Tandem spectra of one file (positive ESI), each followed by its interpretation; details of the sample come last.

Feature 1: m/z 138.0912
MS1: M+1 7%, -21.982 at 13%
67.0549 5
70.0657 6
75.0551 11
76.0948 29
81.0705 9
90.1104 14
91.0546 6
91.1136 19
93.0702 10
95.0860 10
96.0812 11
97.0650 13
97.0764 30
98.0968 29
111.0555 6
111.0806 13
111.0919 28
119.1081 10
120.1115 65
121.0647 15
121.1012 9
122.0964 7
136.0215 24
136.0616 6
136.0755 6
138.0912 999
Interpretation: Likely formula C8H11NO ([M+H]+, ion C8H12NO+). Eluted at 14.4 min. Collision energy 30.

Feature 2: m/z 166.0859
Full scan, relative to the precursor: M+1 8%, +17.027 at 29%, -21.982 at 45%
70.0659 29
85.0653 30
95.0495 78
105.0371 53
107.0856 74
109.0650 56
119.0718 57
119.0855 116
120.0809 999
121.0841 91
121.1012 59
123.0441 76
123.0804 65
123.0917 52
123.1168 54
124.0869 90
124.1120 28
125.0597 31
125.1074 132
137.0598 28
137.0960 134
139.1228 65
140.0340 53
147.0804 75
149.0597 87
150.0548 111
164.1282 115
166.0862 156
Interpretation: Likely Phenylalanine, NC(Cc1ccccc1)C(=O)O (C9H11NO2, [M+H]+). Class: Carboxylic acids and derivatives. Eluted at 14.4 min. Collision energy 30.
Fragment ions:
95.0495 = C6H7O+
107.0856 = C8H11+
109.0650 = C7H9O+
120.0809 = C8H10N+ phenylalanine immonium
123.0441 = C7H7O2+
123.0804 = C8H11O+
149.0597 = C9H9O2+
150.0548 = C8H8NO2+
166.0862 = C9H12NO2+ precursor
Chance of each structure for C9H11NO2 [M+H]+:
Phenylalanine, NC(Cc1ccccc1)C(=O)O 0.88
other 0.12

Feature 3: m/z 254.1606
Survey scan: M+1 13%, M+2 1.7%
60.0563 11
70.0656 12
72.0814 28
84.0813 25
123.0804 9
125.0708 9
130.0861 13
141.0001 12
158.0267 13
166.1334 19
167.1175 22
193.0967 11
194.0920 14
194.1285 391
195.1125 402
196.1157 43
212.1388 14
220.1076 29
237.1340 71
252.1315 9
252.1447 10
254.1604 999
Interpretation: [M+H]+ of C11H19N5O2; a weak lead is Verpacamide A, NC(N)=NCCCC1NC(=O)C2CCCN2C1=O or something close to it. Class: Carboxylic acids and derivatives. Eluted at 14.4 min. Collision energy 30.
Fragment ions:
72.0814 = C4H10N+
84.0813 = C5H10N+
166.1334 = C9H16N3+
167.1175 = C9H15N2O+
194.1285 = C10H16N3O+
195.1125 = C10H15N2O2+
237.1340 = C11H17N4O2+
254.1604 = C11H20N5O2+ precursor
Chance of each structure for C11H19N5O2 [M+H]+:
Verpacamide A, NC(N)=NCCCC1NC(=O)C2CCCN2C1=O 0.58
other 0.42

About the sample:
Source: Mus musculus gut microbiota
Mass spectrometer: Thermo Q Exactive Orbitrap
Treatment: 13C-inulin
Dose: 4 g/L
Material: culture medium of fecal microbiota
Method: HILIC positive mode
Time: 24 h
Run details: chromatography: HILIC; SeQuant ZIC-HILIC (150 x 2.1mm, 5um)
Dataset: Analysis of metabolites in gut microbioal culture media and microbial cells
